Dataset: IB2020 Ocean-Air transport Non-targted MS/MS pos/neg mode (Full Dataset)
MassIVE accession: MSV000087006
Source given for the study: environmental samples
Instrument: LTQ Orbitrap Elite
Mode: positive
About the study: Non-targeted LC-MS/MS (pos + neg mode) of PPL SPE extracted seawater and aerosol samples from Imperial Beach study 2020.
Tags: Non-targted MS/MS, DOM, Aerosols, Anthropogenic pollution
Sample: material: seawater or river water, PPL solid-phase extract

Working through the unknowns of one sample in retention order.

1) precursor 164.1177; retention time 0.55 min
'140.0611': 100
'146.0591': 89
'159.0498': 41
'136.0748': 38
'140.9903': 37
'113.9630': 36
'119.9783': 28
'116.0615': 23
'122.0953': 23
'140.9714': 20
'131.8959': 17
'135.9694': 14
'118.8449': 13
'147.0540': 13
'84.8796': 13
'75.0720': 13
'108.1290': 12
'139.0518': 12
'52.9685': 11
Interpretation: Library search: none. Formula: undetermined. Low-mass fragments fit 122.0953 C8H12N+.

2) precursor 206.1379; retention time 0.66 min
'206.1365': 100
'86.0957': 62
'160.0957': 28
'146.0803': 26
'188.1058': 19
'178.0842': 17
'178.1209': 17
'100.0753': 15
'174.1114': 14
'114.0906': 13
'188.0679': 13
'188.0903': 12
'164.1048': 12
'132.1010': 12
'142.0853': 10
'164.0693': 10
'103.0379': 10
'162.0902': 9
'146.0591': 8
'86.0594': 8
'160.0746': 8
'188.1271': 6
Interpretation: [M+H]+ of C9H19NO4; a weak lead is CC(C)CC(NC(C)C(O)O)C(=O)O or something close to it. Confidence 0.61.
Peaks:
86.0594 C4H8NO+
86.0957 C5H12N+
100.0753 C5H10NO+
103.0379 C4H7O3+
114.0906 C6H12NO+ (loss of C3H8O3)
132.1010 C6H14NO2+ (loss of C3H6O2)
142.0853 C7H12NO2+ (loss of C2H8O2)
146.0803 C6H12NO3+ (loss of C3H8O)
160.0957 C7H14NO3+ (loss of C2H6O)
174.1114 C8H16NO3+ (loss of CH4O)
188.1271 C9H18NO3+ (loss of H2O)
206.1365 C9H20NO4+ (precursor)
Ranked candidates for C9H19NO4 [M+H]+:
CC(C)CC(NC(C)C(O)O)C(=O)O, p=0.38
CCC(C)C(NC(C)C(O)O)C(=O)O, p=0.08
none of these, p=0.54

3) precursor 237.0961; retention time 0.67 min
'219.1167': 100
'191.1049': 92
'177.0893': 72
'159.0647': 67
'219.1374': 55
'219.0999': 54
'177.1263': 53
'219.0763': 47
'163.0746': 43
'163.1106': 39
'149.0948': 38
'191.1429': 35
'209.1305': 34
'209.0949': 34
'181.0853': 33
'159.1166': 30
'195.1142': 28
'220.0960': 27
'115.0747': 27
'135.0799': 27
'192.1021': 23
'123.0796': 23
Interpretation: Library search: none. Formula: undetermined. Low-mass fragments fit 115.0747 C6H11O2+.
